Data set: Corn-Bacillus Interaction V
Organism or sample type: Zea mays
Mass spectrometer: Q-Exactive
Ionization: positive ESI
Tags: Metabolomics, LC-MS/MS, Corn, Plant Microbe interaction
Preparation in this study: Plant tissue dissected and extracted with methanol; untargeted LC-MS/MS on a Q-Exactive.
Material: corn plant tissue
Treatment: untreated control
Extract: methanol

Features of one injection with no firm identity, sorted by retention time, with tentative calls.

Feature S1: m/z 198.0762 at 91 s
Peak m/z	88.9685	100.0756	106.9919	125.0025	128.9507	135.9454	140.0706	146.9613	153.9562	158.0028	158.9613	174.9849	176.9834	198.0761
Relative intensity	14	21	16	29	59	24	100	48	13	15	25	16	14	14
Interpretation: Ion formula probably C9H12NO4+. A better scan would help confirm this. Some main peaks are unassigned, so the spectrum may be mixed.

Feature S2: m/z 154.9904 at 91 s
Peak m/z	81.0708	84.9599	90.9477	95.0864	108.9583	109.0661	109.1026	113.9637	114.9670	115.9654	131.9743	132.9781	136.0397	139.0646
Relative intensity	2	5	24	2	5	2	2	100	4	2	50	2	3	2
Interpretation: Reads as inorganic or metal-containing ion.

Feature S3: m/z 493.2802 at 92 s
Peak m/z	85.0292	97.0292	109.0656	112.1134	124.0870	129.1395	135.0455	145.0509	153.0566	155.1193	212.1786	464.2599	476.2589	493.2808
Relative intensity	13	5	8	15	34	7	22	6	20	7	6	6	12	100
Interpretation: [M+H]+ of C28H36N4O4; a weak lead is O=C1C2c3cc(ccc3OC2c2ccc(O)cc2)C2CC(O)=NCCCN1CCCCNCCCN2 or something close to it. A better scan would help confirm this.
Candidates for C28H36N4O4 [M+H]+, with the chance of each: O=C1C2c3cc(ccc3OC2c2ccc(O)cc2)C2CC(O)=NCCCN1CCCCNCCCN2 0.34; O=C1CC2NCCCNCCCCN(CCCN1)C(=O)C1c3c(cccc32)OC1c1ccc(O)cc1 0.10; O=C1CC2NCCCNCCCCN(CCCN1)C(=O)C=Cc1ccc(O)c(c1)Oc1ccc2cc1 0.05; not listed 0.51
Assigned peaks: 85.0292: C4H5O2+; 97.0292: C5H5O2+; 109.0656: C7H9O+; 124.0870: C6H10N3+; 129.1395: C7H17N2+; 145.0509: C7H5N4+; 153.0566: C11H7N+•; 493.2808: precursor

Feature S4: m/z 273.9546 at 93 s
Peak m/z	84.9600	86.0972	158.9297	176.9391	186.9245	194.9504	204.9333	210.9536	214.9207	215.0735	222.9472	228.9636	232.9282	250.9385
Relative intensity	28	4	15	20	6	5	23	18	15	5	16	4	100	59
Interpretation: Reads as inorganic or metal-containing ion.

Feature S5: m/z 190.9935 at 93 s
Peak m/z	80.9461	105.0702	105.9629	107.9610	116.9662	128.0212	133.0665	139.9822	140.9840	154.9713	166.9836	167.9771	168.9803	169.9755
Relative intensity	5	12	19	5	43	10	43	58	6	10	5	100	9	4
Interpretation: Reads as inorganic or metal-containing ion.

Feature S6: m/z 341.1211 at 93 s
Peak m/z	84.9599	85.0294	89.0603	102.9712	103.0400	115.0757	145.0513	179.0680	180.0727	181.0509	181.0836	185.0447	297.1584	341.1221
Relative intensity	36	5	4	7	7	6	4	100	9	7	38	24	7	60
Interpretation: Likely formula C14H22O8 ([M+Na]+, ion C14H22NaO8+). A better scan would help confirm this.
Assigned peaks: 85.0294: C4H5O2+; 89.0603: C4H9O2+; 103.0400: C4H7O3+; 115.0757: C6H11O2+; 179.0680: C8H12NaO3+; 181.0836: C8H14NaO3+; 185.0447: C8H9O5+; 341.1221: precursor

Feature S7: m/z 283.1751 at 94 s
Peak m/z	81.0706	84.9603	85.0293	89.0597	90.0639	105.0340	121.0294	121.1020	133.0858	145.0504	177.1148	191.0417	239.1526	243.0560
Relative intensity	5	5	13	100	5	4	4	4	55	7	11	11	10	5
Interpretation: [M+H]+ of C12H26O7, probably Hexaethylene glycol, OCCOCCOCCOCCOCCOCCO. Likely class: Organooxygen compounds.
Candidates for C12H26O7 [M+H]+, with the chance of each: Hexaethylene glycol, OCCOCCOCCOCCOCCOCCO 0.79; not listed 0.21
Assigned peaks: 81.0706: C6H9+; 85.0293: C4H5O2+; 89.0597: C4H9O2+ (piece *CCOCCO); 105.0340: C7H5O+; 121.0294: C7H5O2+; 121.1020: C9H13+; 133.0858: C6H13O3+ (piece *CCOCCOCCO); 145.0504: C6H9O4+

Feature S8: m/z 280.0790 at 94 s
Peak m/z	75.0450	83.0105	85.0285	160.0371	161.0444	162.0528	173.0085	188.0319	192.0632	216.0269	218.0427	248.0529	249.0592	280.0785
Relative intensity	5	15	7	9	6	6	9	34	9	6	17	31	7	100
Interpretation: Ion formula probably C11H15NNaO6+. A better scan would help confirm this.
Assigned peaks: 75.0450: C3H7O2+; 83.0105: C2H4NaO2+; 85.0285: C4H5O2+; 160.0371: C7H7NNaO2+; 161.0444: C6H9O5+; 162.0528: C7H9NNaO2+; 173.0085: C6H5O6+; 188.0319: C8H7NNaO3+; 192.0632: C8H11NNaO3+; 218.0427: C9H9NNaO4+; 248.0529: C10H11NNaO5+; 280.0785: precursor

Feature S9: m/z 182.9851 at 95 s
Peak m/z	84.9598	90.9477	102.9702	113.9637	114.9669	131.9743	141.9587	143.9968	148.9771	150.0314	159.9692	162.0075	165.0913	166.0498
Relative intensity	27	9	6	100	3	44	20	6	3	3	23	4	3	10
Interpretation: Reads as inorganic or metal-containing ion.

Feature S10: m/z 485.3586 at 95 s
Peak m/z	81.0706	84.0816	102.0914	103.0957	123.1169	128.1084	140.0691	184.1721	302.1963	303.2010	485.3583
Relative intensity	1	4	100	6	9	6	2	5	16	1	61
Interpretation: [M+H]+ of C26H48N2O6, probably CC1(C)CC(OC(=O)CCC(=O)OC2CC(C)(C)N(CCO)C(C)(C)C2)CC(C)(C)N1CCO. Likely class: Piperidines.
Candidates for C26H48N2O6 [M+H]+, with the chance of each: CC1(C)CC(OC(=O)CCC(=O)OC2CC(C)(C)N(CCO)C(C)(C)C2)CC(C)(C)N1CCO 0.72; CCON1C(C)(C)CC(OC(=O)CCC(=O)OC2CC(C)(C)N(OCC)C(C)(C)C2)CC1(C)C 0.04; not listed 0.24
Assigned peaks: 84.0816: C5H10N+ tetrahydropyridinium (piperidine type); 102.0914: C5H12NO+; 123.1169: C9H15+; 302.1963: C15H28NO5+ (piece *OC(=O)CCC(=O)OC1CC(C)(C)N(CCO)C(C)(C)C1); 485.3583: precursor

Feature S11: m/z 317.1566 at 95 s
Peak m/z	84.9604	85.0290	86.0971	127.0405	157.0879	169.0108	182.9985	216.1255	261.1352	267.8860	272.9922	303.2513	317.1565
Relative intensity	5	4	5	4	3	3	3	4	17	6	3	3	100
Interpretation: Small ions: 86.0971 C5H12N+, 85.0290 C4H5O2+. Commonly read as 86.0971 (leucine or isoleucine immonium), though other structures fit. No confident formula. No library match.

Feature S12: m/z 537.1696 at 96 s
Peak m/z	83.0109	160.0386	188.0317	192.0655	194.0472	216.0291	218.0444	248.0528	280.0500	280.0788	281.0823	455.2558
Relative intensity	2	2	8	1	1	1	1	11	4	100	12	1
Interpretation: Ion formula probably C22H30N2NaO12+.
Assigned peaks: 188.0317: C8H7NNaO3+; 248.0528: C10H11NNaO5+; 280.0788: C11H15NNaO6+

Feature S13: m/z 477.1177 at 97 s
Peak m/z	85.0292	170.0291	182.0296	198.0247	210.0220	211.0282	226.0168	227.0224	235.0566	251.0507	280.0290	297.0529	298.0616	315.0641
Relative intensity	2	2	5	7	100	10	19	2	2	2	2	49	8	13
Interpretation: Likely formula C18H24N2O11S ([M+H]+, ion C18H25N2O11S+).
Assigned peaks: 182.0296: C4H8NO7+; 198.0247: C4H8NO8+; 210.0220: C9H8NO3S+; 226.0168: C9H8NO4S+; 297.0529: C12H13N2O5S+; 315.0641: C12H15N2O6S+

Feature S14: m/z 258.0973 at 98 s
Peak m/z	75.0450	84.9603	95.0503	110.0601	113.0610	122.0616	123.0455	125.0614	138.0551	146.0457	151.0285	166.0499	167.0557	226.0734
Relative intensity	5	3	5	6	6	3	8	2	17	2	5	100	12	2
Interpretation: Ion formula probably C11H16NO6+. Another ion of the same compound would help confirm this.
Assigned peaks: 75.0450: C3H7O2+; 110.0601: C6H8NO+; 138.0551: C7H8NO2+; 166.0499: C8H8NO3+

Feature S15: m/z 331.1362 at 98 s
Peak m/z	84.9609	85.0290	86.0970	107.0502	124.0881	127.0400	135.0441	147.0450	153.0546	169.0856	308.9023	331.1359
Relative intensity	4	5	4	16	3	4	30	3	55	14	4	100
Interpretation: Small ions: 153.0546 C8H9O3+, 86.0970 C5H12N+, 85.0290 C4H5O2+. No confident formula. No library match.
